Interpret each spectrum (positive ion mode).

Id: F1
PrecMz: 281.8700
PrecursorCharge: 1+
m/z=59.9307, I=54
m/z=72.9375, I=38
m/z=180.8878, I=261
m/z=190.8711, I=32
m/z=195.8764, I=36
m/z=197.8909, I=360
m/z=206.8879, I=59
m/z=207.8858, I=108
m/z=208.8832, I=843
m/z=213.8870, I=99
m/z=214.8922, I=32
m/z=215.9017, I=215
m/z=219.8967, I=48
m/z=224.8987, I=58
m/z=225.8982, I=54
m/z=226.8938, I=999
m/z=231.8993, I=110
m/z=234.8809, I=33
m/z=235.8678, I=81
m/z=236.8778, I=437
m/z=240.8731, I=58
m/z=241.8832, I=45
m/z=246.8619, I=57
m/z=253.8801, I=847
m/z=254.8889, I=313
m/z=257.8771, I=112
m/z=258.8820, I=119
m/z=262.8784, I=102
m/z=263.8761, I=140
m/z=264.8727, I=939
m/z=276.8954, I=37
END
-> Reads as inorganic or metal-containing ion. Estimated probability 0.80. Retention 12.3 min.

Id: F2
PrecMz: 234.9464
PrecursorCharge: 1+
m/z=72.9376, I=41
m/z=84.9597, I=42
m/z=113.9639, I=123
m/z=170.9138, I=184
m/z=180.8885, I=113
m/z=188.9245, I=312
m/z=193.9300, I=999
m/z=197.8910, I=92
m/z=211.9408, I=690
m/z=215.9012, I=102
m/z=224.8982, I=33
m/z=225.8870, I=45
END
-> Reads as inorganic or metal-containing ion. Estimated probability 0.80. Retention 12.3 min.

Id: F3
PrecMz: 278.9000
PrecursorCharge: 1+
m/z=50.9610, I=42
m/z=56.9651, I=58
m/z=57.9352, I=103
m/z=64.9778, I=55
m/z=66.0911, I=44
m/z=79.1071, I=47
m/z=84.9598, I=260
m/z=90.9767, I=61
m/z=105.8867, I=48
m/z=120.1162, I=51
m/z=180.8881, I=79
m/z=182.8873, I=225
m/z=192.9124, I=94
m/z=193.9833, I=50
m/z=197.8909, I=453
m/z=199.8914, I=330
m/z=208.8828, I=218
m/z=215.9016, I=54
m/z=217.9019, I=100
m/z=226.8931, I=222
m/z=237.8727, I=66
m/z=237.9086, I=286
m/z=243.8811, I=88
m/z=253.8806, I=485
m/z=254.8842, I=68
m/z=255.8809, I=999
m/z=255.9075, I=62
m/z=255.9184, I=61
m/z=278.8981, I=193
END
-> Reads as inorganic or metal-containing ion. Estimated probability 0.65. Retention 12.0 min.

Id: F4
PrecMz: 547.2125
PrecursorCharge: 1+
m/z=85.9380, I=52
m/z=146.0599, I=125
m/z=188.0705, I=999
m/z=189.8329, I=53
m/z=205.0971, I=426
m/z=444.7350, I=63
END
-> Candidate ion formulas, none certain: C23H35N2O13+ (score 0.25, explains 74%). Retention 0.9 min.

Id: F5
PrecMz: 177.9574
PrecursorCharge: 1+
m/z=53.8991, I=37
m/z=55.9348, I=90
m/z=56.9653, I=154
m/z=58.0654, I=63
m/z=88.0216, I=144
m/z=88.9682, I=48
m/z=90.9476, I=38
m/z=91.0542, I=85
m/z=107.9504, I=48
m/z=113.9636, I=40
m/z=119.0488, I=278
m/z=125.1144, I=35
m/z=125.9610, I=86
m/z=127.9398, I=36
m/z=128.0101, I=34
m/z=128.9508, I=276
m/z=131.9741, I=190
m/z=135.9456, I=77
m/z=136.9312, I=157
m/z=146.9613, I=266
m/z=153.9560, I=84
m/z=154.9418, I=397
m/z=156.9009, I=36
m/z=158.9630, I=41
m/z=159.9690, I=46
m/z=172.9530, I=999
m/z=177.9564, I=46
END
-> Reads as inorganic or metal-containing ion. Estimated probability 0.80. Retention 0.8 min.

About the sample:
MS platform: Q Exactive
Preparation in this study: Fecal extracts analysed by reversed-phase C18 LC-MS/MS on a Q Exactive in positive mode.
Run details: run type: medium control
Title: ONR Primary - Rat - fecal
